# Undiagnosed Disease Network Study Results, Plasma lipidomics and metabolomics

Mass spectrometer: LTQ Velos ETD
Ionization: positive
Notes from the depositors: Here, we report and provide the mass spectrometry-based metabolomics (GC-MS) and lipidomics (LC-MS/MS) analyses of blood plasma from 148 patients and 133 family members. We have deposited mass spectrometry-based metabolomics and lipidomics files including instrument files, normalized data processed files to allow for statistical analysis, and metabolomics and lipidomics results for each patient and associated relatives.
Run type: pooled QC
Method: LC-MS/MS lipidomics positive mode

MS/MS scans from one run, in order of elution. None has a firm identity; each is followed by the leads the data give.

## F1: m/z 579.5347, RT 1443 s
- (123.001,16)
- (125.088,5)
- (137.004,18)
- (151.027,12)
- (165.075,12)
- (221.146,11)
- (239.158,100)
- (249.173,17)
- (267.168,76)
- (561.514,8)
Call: The ion is C37H71O4+. This scan alone may not settle the call. Some main peaks are unassigned, so the spectrum may be mixed.

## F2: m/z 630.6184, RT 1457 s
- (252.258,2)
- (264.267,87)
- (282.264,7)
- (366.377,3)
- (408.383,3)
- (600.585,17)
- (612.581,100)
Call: Ion formula probably C42H80NO2+. Another ion of the same compound would help confirm this.

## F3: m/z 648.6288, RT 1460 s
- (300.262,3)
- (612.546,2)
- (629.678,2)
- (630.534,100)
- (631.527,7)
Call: The ion is C42H82NO3+. This scan alone may not settle the call. Some main peaks are unassigned, so the spectrum may be mixed.
